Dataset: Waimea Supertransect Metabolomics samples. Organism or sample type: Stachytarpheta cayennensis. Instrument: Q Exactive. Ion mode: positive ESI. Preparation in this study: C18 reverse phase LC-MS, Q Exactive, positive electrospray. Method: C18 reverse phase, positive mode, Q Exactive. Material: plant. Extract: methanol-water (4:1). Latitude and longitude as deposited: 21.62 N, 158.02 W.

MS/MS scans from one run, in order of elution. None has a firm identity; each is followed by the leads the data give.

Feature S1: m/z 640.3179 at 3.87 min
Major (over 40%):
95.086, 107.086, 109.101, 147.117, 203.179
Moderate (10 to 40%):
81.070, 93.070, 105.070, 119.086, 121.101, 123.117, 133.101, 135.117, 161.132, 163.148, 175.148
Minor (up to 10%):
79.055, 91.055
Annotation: C28H50NO15+; most likely C28H46O15 as [M+NH4]+. No structure assigned. Another ion of the same compound would help confirm this.

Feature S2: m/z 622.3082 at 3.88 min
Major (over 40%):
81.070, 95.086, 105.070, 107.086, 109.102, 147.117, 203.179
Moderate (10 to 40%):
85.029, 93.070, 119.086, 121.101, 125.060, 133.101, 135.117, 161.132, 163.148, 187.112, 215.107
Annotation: Tentative composition C28H48NO14+.

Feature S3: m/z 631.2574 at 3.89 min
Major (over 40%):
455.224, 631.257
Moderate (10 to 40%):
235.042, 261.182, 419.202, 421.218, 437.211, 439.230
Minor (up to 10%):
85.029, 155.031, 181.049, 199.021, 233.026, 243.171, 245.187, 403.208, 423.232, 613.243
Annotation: C27H44NaO15+; most likely C27H44O15 as [M+Na]+. No structure assigned.

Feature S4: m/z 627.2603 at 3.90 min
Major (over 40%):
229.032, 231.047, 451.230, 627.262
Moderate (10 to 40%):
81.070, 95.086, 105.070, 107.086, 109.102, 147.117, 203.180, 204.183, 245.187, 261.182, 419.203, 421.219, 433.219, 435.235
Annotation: Neutral losses: C6H8O6 to 451.230. Tentative composition C28H44NaO14+. Another ion of the same compound would help confirm this.

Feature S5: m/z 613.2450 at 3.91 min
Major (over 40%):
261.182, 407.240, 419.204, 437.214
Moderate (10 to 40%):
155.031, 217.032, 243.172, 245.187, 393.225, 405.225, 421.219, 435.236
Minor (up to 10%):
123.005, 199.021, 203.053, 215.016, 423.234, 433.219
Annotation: Neutral losses: C6H8O6 to 437.214. No confident formula. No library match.

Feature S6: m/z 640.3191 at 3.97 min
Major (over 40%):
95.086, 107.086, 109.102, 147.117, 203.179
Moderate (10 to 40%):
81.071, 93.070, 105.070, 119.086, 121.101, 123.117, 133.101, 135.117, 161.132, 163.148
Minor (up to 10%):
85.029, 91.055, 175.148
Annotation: Tentative composition C28H50NO15+. Another ion of the same compound would help confirm this.

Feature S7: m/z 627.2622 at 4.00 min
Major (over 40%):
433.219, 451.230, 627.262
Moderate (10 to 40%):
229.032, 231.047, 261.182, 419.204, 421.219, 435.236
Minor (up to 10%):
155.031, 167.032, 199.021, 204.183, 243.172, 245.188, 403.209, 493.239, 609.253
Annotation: Tentative composition C28H44NaO14+. Another ion of the same compound would help confirm this.

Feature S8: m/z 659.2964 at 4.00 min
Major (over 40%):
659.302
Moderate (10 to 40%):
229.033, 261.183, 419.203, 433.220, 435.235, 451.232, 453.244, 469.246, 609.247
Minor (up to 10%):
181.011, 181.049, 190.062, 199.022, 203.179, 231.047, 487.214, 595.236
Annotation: No confident formula. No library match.

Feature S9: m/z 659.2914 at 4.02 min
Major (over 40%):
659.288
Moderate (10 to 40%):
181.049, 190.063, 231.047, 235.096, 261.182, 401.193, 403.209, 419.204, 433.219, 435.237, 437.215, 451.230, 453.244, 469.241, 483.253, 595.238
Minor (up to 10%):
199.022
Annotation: No confident formula. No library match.

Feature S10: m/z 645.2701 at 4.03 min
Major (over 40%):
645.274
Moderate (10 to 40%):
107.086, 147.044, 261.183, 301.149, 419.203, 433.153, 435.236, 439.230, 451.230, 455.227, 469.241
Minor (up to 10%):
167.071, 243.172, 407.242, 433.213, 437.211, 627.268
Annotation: Tentative composition C28H46NaO15+. A better scan would help confirm this.

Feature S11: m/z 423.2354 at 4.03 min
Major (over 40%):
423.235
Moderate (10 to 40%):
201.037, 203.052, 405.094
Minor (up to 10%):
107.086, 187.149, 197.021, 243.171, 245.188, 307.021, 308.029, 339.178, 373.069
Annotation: C21H36NaO7+; most likely C21H36O7 as [M+Na]+. No structure assigned.

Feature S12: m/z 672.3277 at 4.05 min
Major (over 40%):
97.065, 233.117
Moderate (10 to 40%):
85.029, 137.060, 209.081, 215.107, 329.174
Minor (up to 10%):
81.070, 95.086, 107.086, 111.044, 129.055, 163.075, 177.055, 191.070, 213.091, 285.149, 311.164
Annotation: Small ions: 129.055 C6H9O3+, 97.065 C6H9O+, 85.029 C4H5O2+, 81.070 C6H9+. Candidate ion formulas, none certain: C25H54NO19+ 0.28. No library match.

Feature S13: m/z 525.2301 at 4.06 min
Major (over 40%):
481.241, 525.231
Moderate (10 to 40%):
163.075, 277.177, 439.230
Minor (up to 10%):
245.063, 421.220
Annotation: Neutral losses: CO2 to 481.241, C3H2O3 to 439.230. C24H38NaO11+; most likely C24H38O11 as [M+Na]+. No structure assigned.

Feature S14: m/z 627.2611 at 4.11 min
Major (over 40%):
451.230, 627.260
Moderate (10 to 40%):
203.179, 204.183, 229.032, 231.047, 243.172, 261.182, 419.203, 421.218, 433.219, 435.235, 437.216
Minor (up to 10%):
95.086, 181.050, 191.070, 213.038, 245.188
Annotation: Neutral losses: C6H8O6 to 451.230. Small ions: 95.086 C7H11+. No confident formula. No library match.

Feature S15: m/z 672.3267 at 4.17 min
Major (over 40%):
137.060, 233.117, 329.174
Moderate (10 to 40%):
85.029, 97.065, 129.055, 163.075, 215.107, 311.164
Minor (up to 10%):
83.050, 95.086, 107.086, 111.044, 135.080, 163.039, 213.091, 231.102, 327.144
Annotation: Small ions: 129.055 C6H9O3+, 111.044 C6H7O2+, 107.086 C8H11+, 97.065 C6H9O+, 85.029 C4H5O2+. No confident formula. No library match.

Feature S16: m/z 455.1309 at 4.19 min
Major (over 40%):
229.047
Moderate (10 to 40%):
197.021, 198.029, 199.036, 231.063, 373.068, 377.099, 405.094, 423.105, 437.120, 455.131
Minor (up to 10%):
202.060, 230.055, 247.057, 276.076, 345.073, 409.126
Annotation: Neutral losses: H2O to 437.120, CH4O to 423.105. Tentative composition C22H24NaO9+.

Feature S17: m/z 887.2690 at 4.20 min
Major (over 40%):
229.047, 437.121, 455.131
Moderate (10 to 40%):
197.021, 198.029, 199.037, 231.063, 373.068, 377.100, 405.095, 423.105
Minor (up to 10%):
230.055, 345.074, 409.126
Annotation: Tentative composition C44H48NaO18+.

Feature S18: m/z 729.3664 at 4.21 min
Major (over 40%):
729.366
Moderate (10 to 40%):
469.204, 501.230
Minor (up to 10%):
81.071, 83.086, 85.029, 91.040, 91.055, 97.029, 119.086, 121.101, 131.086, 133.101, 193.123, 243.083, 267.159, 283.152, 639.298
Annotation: Tentative composition C34H58NaO15+.

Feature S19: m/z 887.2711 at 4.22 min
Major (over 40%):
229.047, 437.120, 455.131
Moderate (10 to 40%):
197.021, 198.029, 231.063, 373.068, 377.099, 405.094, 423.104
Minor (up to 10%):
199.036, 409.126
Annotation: Tentative composition C44H48NaO18+.

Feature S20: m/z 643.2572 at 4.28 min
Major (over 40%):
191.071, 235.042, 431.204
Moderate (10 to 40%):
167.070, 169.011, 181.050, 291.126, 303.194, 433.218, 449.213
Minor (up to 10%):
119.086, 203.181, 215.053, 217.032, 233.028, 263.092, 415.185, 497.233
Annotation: Tentative composition C28H44NaO15+. Another ion of the same compound would help confirm this.

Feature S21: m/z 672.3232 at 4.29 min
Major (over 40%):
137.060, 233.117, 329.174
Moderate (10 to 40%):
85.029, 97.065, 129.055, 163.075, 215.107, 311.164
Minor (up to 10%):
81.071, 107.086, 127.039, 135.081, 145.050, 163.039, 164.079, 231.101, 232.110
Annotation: Tentative composition C32H50NO14+. Another ion of the same compound would help confirm this.

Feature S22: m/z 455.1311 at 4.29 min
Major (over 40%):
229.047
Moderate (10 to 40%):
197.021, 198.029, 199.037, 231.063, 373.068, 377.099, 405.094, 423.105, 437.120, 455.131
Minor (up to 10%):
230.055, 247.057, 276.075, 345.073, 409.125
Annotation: Neutral losses: H2O to 437.120, CH4O to 423.105. Tentative composition C22H24NaO9+.

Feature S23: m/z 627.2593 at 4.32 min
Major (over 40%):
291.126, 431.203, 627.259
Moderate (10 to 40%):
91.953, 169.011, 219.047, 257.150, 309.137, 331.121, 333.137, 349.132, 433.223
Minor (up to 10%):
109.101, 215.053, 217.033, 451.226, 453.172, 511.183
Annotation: Small ions: 109.101 C8H13+. No confident formula. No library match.

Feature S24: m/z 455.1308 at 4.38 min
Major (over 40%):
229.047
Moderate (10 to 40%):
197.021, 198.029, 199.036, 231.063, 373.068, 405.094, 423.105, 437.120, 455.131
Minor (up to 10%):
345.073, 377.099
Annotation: Neutral losses: H2O to 437.120, CH4O to 423.105. Tentative composition C22H24NaO9+.

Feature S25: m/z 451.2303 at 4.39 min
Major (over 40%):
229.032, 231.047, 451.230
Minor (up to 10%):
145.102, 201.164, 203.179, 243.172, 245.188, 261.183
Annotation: C22H36NaO8+; most likely C22H36O8 as [M+Na]+. No structure assigned.
